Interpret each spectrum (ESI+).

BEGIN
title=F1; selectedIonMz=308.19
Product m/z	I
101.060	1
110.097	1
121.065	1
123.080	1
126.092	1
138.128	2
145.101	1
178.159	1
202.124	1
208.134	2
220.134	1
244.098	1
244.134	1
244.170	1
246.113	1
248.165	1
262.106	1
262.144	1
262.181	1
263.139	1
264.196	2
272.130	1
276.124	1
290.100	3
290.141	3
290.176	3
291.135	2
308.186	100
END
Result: By mass alone: 145.101 C11H13+, 138.128 C9H16N+, 110.097 C7H12N+, 101.060 C5H9O2+. Retention 187 s.

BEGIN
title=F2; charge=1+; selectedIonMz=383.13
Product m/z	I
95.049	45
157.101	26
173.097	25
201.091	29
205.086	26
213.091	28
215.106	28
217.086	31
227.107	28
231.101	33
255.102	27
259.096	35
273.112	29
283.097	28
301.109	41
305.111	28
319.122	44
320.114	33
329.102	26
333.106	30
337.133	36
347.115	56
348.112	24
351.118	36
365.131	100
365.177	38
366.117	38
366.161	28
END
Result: Likely calcium adduct ion: CaC18H28O4Cl+. Estimated probability 0.62. Retention 192 s.

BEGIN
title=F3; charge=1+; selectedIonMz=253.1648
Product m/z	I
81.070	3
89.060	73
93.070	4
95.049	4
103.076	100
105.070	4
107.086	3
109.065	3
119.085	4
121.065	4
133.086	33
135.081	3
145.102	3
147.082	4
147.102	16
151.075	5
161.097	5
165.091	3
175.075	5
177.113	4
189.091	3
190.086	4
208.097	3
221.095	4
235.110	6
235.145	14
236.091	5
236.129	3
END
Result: By mass alone: 147.102 C7H15O3+, 133.086 C6H13O3+, 103.076 C5H11O2+, 89.060 C4H9O2+. Commonly read as 133.086 (polyethylene glycol unit), 89.060 (polyethylene glycol unit), though other structures fit. Retention 193 s.

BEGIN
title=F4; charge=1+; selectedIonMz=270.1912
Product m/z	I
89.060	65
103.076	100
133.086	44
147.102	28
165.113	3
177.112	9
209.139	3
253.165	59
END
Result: Not annotated. Retention 195 s.

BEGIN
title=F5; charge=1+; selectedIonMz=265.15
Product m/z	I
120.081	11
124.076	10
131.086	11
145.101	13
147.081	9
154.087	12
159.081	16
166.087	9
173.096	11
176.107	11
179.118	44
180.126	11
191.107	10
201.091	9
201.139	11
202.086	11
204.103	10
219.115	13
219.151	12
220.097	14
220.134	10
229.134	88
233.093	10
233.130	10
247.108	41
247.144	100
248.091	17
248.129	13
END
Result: By mass alone: 120.081 C8H10N+. Retention 196 s.

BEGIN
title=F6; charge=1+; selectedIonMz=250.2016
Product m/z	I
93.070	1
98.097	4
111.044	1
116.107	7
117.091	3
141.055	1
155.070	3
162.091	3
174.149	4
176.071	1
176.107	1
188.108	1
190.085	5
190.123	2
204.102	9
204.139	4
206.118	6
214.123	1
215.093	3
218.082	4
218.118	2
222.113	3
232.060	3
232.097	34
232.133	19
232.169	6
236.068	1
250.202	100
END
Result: By mass alone: 174.149 C9H20NO2+, 117.091 C6H13O2+, 116.107 C6H14NO+. Retention 197 s.

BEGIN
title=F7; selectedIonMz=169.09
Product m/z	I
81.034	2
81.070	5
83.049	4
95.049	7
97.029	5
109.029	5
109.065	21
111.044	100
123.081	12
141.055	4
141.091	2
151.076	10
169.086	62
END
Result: No confident match or formula. Retention 197 s.

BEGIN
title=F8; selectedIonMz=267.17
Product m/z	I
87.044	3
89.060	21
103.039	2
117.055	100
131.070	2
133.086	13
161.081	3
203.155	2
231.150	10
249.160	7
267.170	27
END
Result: By mass alone: 133.086 C6H13O3+, 117.055 C5H9O3+, 89.060 C4H9O2+. Commonly read as 89.060 (polyethylene glycol unit), though other structures fit. Retention 201 s.

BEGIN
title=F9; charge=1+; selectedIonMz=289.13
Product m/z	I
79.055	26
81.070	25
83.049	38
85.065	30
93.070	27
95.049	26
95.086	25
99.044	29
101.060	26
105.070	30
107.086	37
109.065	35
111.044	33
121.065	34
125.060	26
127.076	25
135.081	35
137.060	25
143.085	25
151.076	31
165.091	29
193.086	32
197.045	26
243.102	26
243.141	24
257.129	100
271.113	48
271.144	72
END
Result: By mass alone: 165.091 C10H13O2+, 151.076 C9H11O2+, 143.085 C11H11+, 137.060 C8H9O2+, 135.081 C9H11O+, 127.076 C7H11O2+, 125.060 C7H9O2+, 121.065 C8H9O+, 111.044 C6H7O2+, 109.065 C7H9O+, 107.086 C8H11+, 105.070 C8H9+, 101.060 C5H9O2+, 99.044 C5H7O2+, 95.086 C7H11+, 95.049 C6H7O+, 93.070 C7H9+, 85.065 C5H9O+, 83.049 C5H7O+, 81.070 C6H9+, 79.055 C6H7+. Retention 204 s.

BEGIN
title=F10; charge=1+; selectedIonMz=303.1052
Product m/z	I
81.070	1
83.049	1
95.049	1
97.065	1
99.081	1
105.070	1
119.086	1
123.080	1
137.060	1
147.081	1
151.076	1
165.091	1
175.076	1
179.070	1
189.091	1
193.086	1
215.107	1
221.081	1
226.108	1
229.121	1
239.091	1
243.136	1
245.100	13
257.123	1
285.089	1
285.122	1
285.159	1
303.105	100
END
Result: By mass alone: 151.076 C9H11O2+, 123.080 C8H11O+, 119.086 C9H11+, 105.070 C8H9+, 99.081 C6H11O+, 97.065 C6H9O+, 95.049 C6H7O+, 83.049 C5H7O+, 81.070 C6H9+. Retention 206 s.

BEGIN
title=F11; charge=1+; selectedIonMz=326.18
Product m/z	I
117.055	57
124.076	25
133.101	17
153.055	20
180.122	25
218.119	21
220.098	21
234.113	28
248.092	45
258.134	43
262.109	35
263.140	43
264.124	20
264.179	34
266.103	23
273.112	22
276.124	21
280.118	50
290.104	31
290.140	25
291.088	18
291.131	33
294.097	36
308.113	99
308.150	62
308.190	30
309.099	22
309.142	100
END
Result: Ion formula probably C16H25N2O5+. What was isolated is the M+1 isotope of that ion. Estimated probability 0.70. Retention 208 s.

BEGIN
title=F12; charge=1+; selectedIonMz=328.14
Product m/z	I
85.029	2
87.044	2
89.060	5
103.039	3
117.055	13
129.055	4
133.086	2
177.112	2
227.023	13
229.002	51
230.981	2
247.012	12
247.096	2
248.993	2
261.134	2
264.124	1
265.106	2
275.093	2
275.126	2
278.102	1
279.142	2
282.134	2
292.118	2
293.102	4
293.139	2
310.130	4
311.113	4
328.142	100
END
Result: By mass alone: 129.055 C6H9O3+, 117.055 C5H9O3+, 103.039 C4H7O3+, 89.060 C4H9O2+. Retention 209 s.

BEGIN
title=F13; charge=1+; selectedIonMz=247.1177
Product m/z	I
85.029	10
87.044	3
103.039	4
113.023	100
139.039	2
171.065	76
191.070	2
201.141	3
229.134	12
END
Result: By mass alone: 171.065 C8H11O4+, 113.023 C5H5O3+, 85.029 C4H5O2+. Retention 214 s.

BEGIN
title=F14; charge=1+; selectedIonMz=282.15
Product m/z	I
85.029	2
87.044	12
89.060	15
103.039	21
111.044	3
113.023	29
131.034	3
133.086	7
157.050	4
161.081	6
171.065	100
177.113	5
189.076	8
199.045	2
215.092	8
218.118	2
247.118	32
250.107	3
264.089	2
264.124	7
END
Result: By mass alone: 161.081 C7H13O4+, 133.086 C6H13O3+, 103.039 C4H7O3+, 89.060 C4H9O2+, 87.044 C4H7O2+. Retention 214 s.

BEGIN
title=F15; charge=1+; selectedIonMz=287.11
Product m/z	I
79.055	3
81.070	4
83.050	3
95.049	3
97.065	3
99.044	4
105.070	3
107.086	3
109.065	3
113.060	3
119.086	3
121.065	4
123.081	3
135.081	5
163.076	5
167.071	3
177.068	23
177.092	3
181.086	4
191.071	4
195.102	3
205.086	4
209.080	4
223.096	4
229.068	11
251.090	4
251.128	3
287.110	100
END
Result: By mass alone: 135.081 C9H11O+, 123.081 C8H11O+, 121.065 C8H9O+, 119.086 C9H11+, 113.060 C6H9O2+, 109.065 C7H9O+, 107.086 C8H11+, 105.070 C8H9+, 99.044 C5H7O2+, 97.065 C6H9O+, 95.049 C6H7O+, 83.050 C5H7O+, 81.070 C6H9+, 79.055 C6H7+. Retention 215 s.

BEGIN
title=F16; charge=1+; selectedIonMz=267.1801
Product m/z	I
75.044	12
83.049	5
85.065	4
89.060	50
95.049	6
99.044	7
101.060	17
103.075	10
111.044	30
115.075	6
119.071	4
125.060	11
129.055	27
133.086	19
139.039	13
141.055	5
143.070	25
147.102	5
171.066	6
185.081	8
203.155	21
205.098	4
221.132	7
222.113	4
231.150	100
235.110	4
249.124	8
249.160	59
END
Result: By mass alone: 133.086 C6H13O3+, 103.075 C5H11O2+, 89.060 C4H9O2+, 75.044 C3H7O2+. Commonly read as 133.086 (polyethylene glycol unit), 89.060 (polyethylene glycol unit), though other structures fit. Retention 217 s.

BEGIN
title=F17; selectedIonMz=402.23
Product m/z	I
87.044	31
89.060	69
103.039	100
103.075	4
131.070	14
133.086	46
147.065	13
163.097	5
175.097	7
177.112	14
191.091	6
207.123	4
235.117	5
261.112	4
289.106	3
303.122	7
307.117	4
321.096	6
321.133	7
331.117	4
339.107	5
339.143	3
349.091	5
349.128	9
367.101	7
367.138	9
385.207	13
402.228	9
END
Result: By mass alone: 163.097 C7H15O4+, 147.065 C6H11O4+, 133.086 C6H13O3+, 131.070 C6H11O3+, 103.039 C4H7O3+, 89.060 C4H9O2+, 87.044 C4H7O2+. Commonly read as 133.086 (polyethylene glycol unit), 89.060 (polyethylene glycol unit), though other structures fit. Retention 220 s.

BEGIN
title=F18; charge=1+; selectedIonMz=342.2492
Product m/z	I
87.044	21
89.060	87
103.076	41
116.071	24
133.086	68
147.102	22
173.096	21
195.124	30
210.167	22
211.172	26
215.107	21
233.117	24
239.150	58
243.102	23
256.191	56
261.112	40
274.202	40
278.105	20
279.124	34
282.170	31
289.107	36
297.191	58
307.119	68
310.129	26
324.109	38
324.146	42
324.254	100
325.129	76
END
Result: By mass alone: 133.086 C6H13O3+, 116.071 C5H10NO2+, 103.076 C5H11O2+, 89.060 C4H9O2+, 87.044 C4H7O2+. Commonly read as 133.086 (polyethylene glycol unit), 89.060 (polyethylene glycol unit), though other structures fit. Retention 220 s.

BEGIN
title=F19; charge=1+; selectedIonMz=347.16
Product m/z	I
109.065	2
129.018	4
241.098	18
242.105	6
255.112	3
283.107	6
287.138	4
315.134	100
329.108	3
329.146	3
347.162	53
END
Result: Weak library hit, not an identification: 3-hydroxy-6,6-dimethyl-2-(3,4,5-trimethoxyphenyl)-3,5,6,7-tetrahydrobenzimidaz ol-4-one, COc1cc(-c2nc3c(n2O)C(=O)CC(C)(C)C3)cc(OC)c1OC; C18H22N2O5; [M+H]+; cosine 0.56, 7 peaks. Retention 223 s.

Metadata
Study organism: Coral reef
Study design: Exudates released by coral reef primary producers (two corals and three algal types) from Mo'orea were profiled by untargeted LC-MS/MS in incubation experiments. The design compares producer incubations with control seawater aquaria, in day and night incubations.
Setting: coral reef, Mo'orea (mesocosm incubation)
Material: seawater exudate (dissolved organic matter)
Data set: IIN - Coral Reef Metabolites Moorea
